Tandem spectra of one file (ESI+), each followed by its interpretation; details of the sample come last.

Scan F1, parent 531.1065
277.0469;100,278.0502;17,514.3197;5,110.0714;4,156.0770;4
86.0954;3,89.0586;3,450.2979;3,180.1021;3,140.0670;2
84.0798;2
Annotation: Tentative composition C30H20NaO8+. This scan alone may not settle the call. Estimated probability 0.72. Observed at 3.1 min.
Assigned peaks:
277.0469 C15H10NaO4+

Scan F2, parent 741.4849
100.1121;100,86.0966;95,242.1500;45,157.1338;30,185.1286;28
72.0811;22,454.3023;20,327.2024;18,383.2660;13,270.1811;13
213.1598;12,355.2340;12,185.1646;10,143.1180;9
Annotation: Fragments with one fitting formula: 100.1121 C6H14N+, 86.0966 C5H12N+, 72.0811 C4H10N+. Possible markers: 86.0966 (leucine or isoleucine immonium). Formula: undetermined. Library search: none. Observed at 3.2 min.

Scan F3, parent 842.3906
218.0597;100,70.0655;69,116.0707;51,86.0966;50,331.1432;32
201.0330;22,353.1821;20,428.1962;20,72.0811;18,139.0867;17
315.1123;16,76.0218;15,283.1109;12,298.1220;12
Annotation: Likely formula C36H59N9O10S2 ([M+H]+, ion C36H60N9O10S2+). Estimated probability 0.74. Observed at 3.1 min.
Assigned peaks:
70.0655 C4H8N+
72.0811 C4H10N+
76.0218 C2H6NS+
86.0966 C5H12N+
116.0707 C5H10NO2+
139.0867 C7H11N2O+

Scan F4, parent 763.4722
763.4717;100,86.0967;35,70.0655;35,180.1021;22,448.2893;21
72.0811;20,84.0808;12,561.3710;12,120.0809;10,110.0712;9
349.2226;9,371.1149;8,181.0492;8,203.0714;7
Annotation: Fragments with one fitting formula: 120.0809 C8H10N+, 86.0967 C5H12N+, 84.0808 C5H10N+, 72.0811 C4H10N+, 70.0655 C4H8N+. Possible markers: 120.0809 (phenylalanine immonium), 86.0967 (leucine or isoleucine immonium), 84.0808 (lysine or pipecolate immonium). Formula: undetermined. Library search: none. Observed at 3.2 min.

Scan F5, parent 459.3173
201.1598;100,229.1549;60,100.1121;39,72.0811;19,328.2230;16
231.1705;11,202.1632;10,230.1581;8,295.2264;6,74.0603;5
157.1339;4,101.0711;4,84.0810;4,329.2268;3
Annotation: Tentative composition C22H43N4O6+. Estimated probability 0.68. Observed at 3.1 min.
Assigned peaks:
72.0811 C4H10N+
74.0603 C3H8NO+
84.0810 C5H10N+
100.1121 C6H14N+
101.0711 C4H9N2O+
157.1339 C8H17N2O+
201.1598 C10H21N2O2+
229.1549 C11H21N2O3+
231.1705 C11H23N2O3+
295.2264 C18H31O3+
328.2230 C16H30N3O4+

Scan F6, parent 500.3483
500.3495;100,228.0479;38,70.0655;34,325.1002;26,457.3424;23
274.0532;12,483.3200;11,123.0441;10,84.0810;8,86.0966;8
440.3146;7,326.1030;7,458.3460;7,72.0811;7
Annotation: Losses from the precursor: NH3 to 483.3200, HNCO to 457.3424. Fragments with one fitting formula: 86.0966 C5H12N+, 84.0810 C5H10N+, 72.0811 C4H10N+, 70.0655 C4H8N+. Possible markers: 86.0966 (leucine or isoleucine immonium), 84.0810 (lysine or pipecolate immonium), 70.0655 (proline immonium). Formula: undetermined. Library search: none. Observed at 3.3 min.

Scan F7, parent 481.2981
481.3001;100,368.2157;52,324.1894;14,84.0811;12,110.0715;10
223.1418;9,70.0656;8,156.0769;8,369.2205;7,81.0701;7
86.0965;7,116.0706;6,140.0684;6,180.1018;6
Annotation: Fragments with one fitting formula: 116.0706 C5H10NO2+, 86.0965 C5H12N+, 84.0811 C5H10N+, 81.0701 C6H9+, 70.0656 C4H8N+. Possible markers: 84.0811 (lysine or pipecolate immonium), 70.0656 (proline immonium). Formula: undetermined. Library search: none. Observed at 3.1 min.

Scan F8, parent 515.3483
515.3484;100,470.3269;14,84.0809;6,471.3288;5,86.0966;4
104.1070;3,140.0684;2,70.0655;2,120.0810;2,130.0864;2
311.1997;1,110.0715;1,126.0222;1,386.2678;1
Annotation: Losses from the precursor: CH3NO to 470.3269. Fragments with one fitting formula: 120.0810 C8H10N+, 104.1070 C5H14NO+, 86.0966 C5H12N+, 84.0809 C5H10N+, 70.0655 C4H8N+. Possible markers: 120.0810 (phenylalanine immonium), 104.1070 (choline), 86.0966 (leucine or isoleucine immonium). Formula: undetermined. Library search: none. Observed at 3.0 min.

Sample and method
Species: Mus musculus
Acquired on: Q Exactive
Preparation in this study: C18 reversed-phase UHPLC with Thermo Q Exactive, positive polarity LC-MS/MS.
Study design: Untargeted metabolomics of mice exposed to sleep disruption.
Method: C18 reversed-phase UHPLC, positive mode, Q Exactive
Treatment: sleep disruption (group not specified)
Strain: C57BL/6N
Dataset: ONR MouseStudy
Tags: Sleep disruption
